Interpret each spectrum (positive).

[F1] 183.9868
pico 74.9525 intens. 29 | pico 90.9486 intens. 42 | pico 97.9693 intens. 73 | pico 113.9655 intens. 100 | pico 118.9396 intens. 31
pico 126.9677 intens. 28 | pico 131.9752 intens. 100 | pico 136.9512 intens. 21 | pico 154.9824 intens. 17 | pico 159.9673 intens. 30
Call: Reads as inorganic or metal-containing ion. tR 2.2 min.

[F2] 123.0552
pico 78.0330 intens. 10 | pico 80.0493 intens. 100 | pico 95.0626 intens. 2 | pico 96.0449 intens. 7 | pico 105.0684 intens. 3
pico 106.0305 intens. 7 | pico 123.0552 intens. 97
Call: [M+H]+ of C6H6N2O, probably Nicotinamide, NC(=O)c1cccnc1. tR 2.1 min.
Ranked candidates for C6H6N2O [M+H]+: 0.89 Nicotinamide, NC(=O)c1cccnc1; 0.11 something else
Peak formulas, by exact mass: 78.0330 C5H4N+; 80.0493 C5H6N+; 96.0449 C5H6NO+; 123.0552 precursor

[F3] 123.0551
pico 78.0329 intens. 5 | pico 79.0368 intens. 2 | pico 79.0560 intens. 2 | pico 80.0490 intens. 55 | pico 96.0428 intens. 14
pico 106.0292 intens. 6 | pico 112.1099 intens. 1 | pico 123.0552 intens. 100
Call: [M+H]+ of C6H6N2O, probably Nicotinamide, NC(=O)c1cccnc1. tR 2.1 min.
Ranked candidates for C6H6N2O [M+H]+: 0.90 Nicotinamide, NC(=O)c1cccnc1; 0.10 something else
Peak formulas, by exact mass: 78.0329 C5H4N+; 80.0490 C5H6N+; 106.0292 C6H4NO+; 123.0552 precursor

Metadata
Acquired on: maXis
Preparation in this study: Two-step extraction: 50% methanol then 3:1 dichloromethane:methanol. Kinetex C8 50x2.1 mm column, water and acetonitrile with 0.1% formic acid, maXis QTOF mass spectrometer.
This injection: run type: pooled QC
Data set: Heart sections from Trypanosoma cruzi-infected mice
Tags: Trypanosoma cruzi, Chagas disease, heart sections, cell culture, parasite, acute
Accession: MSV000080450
